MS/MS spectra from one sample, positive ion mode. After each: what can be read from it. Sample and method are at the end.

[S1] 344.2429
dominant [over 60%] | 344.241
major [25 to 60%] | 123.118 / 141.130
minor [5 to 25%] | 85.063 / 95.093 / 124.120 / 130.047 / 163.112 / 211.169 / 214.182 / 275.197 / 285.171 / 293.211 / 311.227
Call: Best ion formula, uncertain: C18H34NO5+. A better scan would help confirm this. Elutes at 3.8 min.

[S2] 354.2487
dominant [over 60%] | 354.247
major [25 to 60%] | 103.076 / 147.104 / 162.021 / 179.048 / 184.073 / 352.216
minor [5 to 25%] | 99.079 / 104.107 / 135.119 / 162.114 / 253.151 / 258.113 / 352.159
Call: Low-mass fragments fit 135.119 C10H15+, 104.107 C5H14NO+. Elutes at 3.8 min.

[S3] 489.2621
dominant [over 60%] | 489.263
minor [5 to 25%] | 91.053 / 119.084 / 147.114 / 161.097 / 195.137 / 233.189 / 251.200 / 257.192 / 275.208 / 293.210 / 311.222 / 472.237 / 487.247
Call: Neutral losses: NH3 to 472.237. Candidate ion formulas, none certain: C23H41N2O7S+, score 0.18. Elutes at 3.8 min.

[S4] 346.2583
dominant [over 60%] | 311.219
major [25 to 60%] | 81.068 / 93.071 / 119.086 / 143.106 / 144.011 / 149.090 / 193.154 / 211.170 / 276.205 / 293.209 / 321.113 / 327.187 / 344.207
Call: Best ion formula, uncertain: C18H36NO5+. A better scan would help confirm this. Much of the strong signal is not assigned to this ion. Elutes at 3.8 min.

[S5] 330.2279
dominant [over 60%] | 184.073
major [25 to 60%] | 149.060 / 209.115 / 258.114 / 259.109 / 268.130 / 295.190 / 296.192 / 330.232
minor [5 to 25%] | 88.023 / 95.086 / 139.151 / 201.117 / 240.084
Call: Neutral losses: H2O + NH3 to 295.190. Elutes at 3.8 min.

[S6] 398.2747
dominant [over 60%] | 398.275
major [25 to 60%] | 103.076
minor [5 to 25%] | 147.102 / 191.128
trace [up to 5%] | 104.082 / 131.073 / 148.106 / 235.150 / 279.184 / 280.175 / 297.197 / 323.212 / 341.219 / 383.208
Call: Candidate ion formulas, none certain: C18H40NO8+, score 0.24. Elutes at 3.9 min.

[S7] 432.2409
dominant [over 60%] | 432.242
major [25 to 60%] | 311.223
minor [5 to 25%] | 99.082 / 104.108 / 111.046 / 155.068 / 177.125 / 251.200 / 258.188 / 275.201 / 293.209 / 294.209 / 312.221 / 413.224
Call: Low-mass fragments fit 111.046 C6H7O2+, 104.108 C5H14NO+, 99.082 C6H11O+. Elutes at 3.9 min.

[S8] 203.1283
dominant [over 60%] | 203.129 [precursor]
minor [5 to 25%] | 97.102 [C7H13+] / 111.081 [C7H11O+ (loss of C3H8O3)] / 117.071 [C9H9+ (loss of CH10O4)] / 125.097 [C8H13O+ (loss of C2H6O3)] / 129.088 / 139.075 [C8H11O2+ (loss of C2H8O2)] / 153.090 [C9H13O2+ (loss of CH6O2)] / 157.084 / 171.101 [C9H15O3+ (loss of CH4O)] / 185.118 [C10H17O3+ (loss of H2O)] / 186.120 / 189.112 [C9H17O4+ (loss of CH2)]
trace [up to 5%] | 140.080
Call: Likely formula C10H18O4 ([M+H]+, ion C10H19O4+). A better scan would help confirm this. Elutes at 3.9 min.
Ranked candidates for C10H18O4 [M+H]+: COC(=O)CCCCCCCC(=O)O (0.44); Sebacic acid, O=C(O)CCCCCCCCC(=O)O (0.17); something else (0.39)

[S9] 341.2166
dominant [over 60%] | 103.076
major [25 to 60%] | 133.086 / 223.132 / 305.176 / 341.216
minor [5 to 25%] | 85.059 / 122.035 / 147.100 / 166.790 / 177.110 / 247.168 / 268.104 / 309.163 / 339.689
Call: Best ion formula, uncertain: C15H33O8+. The call may need more than this one scan. Much of the strong signal is not assigned to this ion. Elutes at 3.9 min.

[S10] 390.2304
dominant [over 60%] | 217.141 / 231.123 [C11H19O5+] / 373.222 / 388.213 / 390.230 [precursor]
major [25 to 60%] | 122.030 / 149.097 [C10H13O+] / 151.111 [C10H15O+] / 155.107 [C9H15O2+] / 169.124 [C10H17O2+] / 175.097 [C8H15O4+] / 285.191 [C16H29O2S+] / 355.210 / 374.222
Call: Best ion formula, uncertain: C19H36NO5S+. A better scan would help confirm this. Elutes at 3.9 min.

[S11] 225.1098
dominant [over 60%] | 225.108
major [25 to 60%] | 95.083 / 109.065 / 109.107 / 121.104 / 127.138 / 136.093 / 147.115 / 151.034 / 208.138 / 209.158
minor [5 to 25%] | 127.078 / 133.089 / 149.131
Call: Composition C10H18NaO4+; not identified further. This ion alone may not settle the call. Much of the strong signal is not assigned to this ion. Elutes at 3.9 min.

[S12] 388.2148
dominant [over 60%] | 388.216 [precursor]
major [25 to 60%] | 249.185 [C16H25O2+] / 267.196 [C16H27O3+]
minor [5 to 25%] | 99.081 [C6H11O+] / 122.026 [C3H8NO2S+] / 151.113 [C10H15O+] / 213.161 / 231.175 [C16H23O+] / 253.194 / 268.200 / 373.221
trace [up to 5%] | 91.057 [C4H11S+] / 131.085 [C10H11+] / 133.100 [C10H13+]
Call: Likely formula C19H33NO5S ([M+H]+, ion C19H34NO5S+). Elutes at 3.9 min.

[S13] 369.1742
dominant [over 60%] | 253.195
major [25 to 60%] | 197.133 [C15H17+] / 213.164 [C16H21+]
minor [5 to 25%] | 104.107 / 133.101 [C10H13+] / 157.103 / 162.020 / 169.100 [C13H13+] / 184.074 / 214.169 / 254.199 / 271.206 [C19H27O+ (loss of H2O4S)] / 272.211 / 351.163 [C19H27O4S+ (loss of H2O)]
Call: Composition C19H29O5S+; not identified further. A better scan would help confirm this. Elutes at 3.9 min.

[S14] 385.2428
dominant [over 60%] | 103.076 [C5H11O2+] / 249.186 [C16H25O2+] / 267.196 [C16H27O3+] / 385.245 [precursor]
major [25 to 60%] | 89.060 [C4H9O2+] / 99.081 [C6H11O+] / 133.089 / 147.101 [C7H15O3+] / 165.127 [C11H17O+] / 177.113 [C8H17O4+] / 231.175
minor [5 to 25%] | 135.081 [C9H11O+] / 151.112 [C10H15O+] / 253.195
Call: Likely formula C17H36O9 ([M+H]+, ion C17H37O9+). A better scan would help confirm this. Elutes at 3.9 min.
Ranked candidates for C17H36O9 [M+H]+: COCCOCCOCCOCCOCCOCCOCCOCCO (0.30); something else (0.70)

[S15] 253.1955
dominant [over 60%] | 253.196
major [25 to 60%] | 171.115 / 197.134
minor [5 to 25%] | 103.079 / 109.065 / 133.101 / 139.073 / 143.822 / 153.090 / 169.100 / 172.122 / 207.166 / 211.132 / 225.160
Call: Composition C19H25+; not identified further. This ion alone may not settle the call. Elutes at 3.9 min.

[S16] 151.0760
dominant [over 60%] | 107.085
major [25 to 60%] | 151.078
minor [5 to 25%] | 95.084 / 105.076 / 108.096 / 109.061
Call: Candidate ion formulas, none certain: C9H11O2+, score 0.37. Elutes at 4.0 min.

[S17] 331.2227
dominant [over 60%] | 313.211 [C16H29N2O4+ (loss of H2O)] / 331.225 [precursor]
major [25 to 60%] | 130.051 [C5H8NO3+] / 147.075 [C5H11N2O3+]
minor [5 to 25%] | 93.071 [C7H9+] / 101.075 / 167.073 / 167.146 / 241.088 / 257.107 / 296.183 [C16H26NO4+ (loss of H2O + NH3)] / 297.193 / 314.211 / 315.239
Call: Likely formula C16H30N2O5 ([M+H]+, ion C16H31N2O5+). Class: Carboxylic acids and derivatives. A better scan would help confirm this. Elutes at 4.0 min.

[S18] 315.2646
dominant [over 60%] | 212.202 [C13H26NO+]
minor [5 to 25%] | 213.204 / 315.265 [precursor]
trace [up to 5%] | 149.059 / 155.145 / 233.162
Call: [M+H]+ of C17H34N2O3; best candidate, uncertain: 2-[3-(decanoylamino)propyl-dimethylazaniumyl]acetate, CCCCCCCCCC(=O)NCCC[N+](C)(C)CC(=O)[O-]. A better scan would help confirm this. Elutes at 4.0 min.
Ranked candidates for C17H34N2O3 [M+H]+: 2-[3-(decanoylamino)propyl-dimethylazaniumyl]acetate, CCCCCCCCCC(=O)NCCC[N+](C)(C)CC(=O)[O-] (0.62); something else (0.38)

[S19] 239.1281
dominant [over 60%] | 163.076 [C10H11O2+ (loss of C3H8O2)]
minor [5 to 25%] | 105.035 [C7H5O+] / 106.036 / 164.080 / 239.126 [precursor]
trace [up to 5%] | 95.047 / 99.081 / 105.060 / 106.081 / 125.081 / 131.085 [C10H11+] / 192.132 / 209.080 / 219.029
Call: Likely formula C13H18O4 ([M+H]+, ion C13H19O4+). Class: Benzene and substituted derivatives. A better scan would help confirm this. Elutes at 4.0 min.
Ranked candidates for C13H18O4 [M+H]+: 1-(2-hydroxypropoxy)propan-2-yl benzoate, CC(O)COCC(C)OC(=O)c1ccccc1 (0.17); 1-(1-hydroxypropan-2-yloxy)propan-2-yl benzoate, CC(CO)OCC(C)OC(=O)c1ccccc1 (0.08); 2-(2-hydroxypropoxy)propyl benzoate, CC(O)COC(C)COC(=O)c1ccccc1 (0.08); 3-(3-hydroxypropoxy)propyl benzoate, O=C(OCCCOCCCO)c1ccccc1 (0.05); 2-(1-hydroxypropan-2-yloxy)propyl benzoate, CC(CO)OC(C)COC(=O)c1ccccc1 (0.04); something else (0.58)

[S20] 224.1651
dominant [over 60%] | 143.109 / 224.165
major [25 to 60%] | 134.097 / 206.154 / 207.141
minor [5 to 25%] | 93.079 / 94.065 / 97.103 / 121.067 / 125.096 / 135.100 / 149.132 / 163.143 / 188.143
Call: Composition C13H22NO2+; not identified further. A better scan would help confirm this. Elutes at 4.0 min.

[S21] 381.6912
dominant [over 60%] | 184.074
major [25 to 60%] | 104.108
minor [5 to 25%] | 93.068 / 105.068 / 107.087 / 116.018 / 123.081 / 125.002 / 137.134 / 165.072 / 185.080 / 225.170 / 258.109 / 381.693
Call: Low-mass fragments fit 137.134 C10H17+, 107.087 C8H11+, 104.108 C5H14NO+. Elutes at 4.0 min.

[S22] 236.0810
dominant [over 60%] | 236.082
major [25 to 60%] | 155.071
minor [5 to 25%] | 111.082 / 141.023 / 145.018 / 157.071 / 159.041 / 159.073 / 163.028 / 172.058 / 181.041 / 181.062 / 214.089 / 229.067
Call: Neutral losses: C3H9NO2 to 145.018. Elutes at 4.1 min.

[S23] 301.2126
dominant [over 60%] | 129.064 [C5H9N2O2+] / 130.050 [C5H8NO3+] / 147.077 [C5H11N2O3+] / 172.170 [C10H22NO+] / 301.212 [precursor]
major [25 to 60%] | 131.060 [C8H7N2+] / 137.131 [C10H17+] / 172.123 / 283.189 / 284.184 [C15H26NO4+ (loss of NH3)]
minor [5 to 25%] | 121.058 / 139.071 [C3H11N2O4+] / 269.087 / 293.135
Call: Likely Gln-C10:0, CCCCCCCCCC(=O)NC(CCC(N)=O)C(=O)O or a close isomer (C15H28N2O4, [M+H]+). Elutes at 4.1 min.
Ranked candidates for C15H28N2O4 [M+H]+: Gln-C10:0, CCCCCCCCCC(=O)NC(CCC(N)=O)C(=O)O (0.22); something else (0.78)

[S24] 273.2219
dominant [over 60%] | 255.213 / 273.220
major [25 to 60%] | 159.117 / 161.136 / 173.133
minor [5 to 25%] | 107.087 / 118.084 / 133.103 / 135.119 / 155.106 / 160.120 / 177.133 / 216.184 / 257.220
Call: Composition C19H29O+; not identified further. Elutes at 4.1 min.

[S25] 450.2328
dominant [over 60%] | 433.207 [C20H33O10+ (loss of NH3)]
minor [5 to 25%] | 155.070 [C8H11O3+] / 173.080 [C8H13O4+] / 217.106 [C10H17O5+] / 227.125 / 245.141 / 389.183 [C18H29O9+ (loss of C2H7NO)] / 413.223 / 433.132 / 433.260 / 434.215 / 435.212 / 448.243 / 450.238 [precursor]
Call: Likely formula C20H32O10 ([M+NH4]+, ion C20H36NO10+). Class: Carboxylic acids and derivatives. A better scan would help confirm this. Elutes at 4.1 min.
Ranked candidates for C20H32O10 [M+NH4]+: 1,4,7,14,17,20-hexaoxacyclohexacosane-8,13,21,26-tetrone, O=C1CCCCC(=O)OCCOCCOC(=O)CCCCC(=O)OCCOCCO1 (0.45); something else (0.55)

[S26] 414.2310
dominant [over 60%] | 414.231 [precursor]
major [25 to 60%] | 293.215
minor [5 to 25%] | 108.051 / 109.101 [C8H13+] / 119.088 [C6H15S+] / 133.067 / 143.088 [C8H15S+] / 145.100 [C11H13+] / 161.098 / 229.194 [C17H25+] / 275.199 [C18H27O2+] / 294.216 / 302.141 [C14H24NO4S+] / 368.196
Call: Best ion formula, uncertain: C21H36NO5S+. Elutes at 4.2 min.

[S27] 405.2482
dominant [over 60%] | 387.236 [C20H35O7+ (loss of H2O)]
major [25 to 60%] | 97.103 [C7H13+] / 107.086 [C8H11+] / 125.095 [C8H13O+] / 189.115 [C9H17O4+] / 217.142 [C11H21O4+] / 227.131 / 245.141 [C12H21O5+] / 369.230 [C20H33O6+ (loss of 2 H2O)] / 388.247
minor [5 to 25%] | 135.085 / 203.131 / 228.133 / 265.218 [C17H29O2+]
Call: Best ion formula, uncertain: C20H37O8+. Elutes at 4.2 min.

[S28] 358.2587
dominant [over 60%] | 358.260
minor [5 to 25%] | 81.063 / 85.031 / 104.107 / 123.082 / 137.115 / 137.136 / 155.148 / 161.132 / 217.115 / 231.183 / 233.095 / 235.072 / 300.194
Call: Best ion formula, uncertain: C19H36NO5+. A better scan would help confirm this. Elutes at 4.2 min.

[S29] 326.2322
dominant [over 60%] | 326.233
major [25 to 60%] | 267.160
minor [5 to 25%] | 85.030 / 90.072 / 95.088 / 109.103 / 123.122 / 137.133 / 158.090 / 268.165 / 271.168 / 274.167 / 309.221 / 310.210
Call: Best ion formula, uncertain: C18H32NO4+. Elutes at 4.2 min.

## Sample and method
Source: Homo sapiens
Instrument: maXis
Preparation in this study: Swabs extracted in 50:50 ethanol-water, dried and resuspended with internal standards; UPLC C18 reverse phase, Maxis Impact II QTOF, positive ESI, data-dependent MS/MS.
Run details: material: skin swab, armpit; method: reverse phase C18, positive ESI, Maxis Impact II; time: Week 10; clinical group: healthy
Data set: Lululemon clothes study
Repository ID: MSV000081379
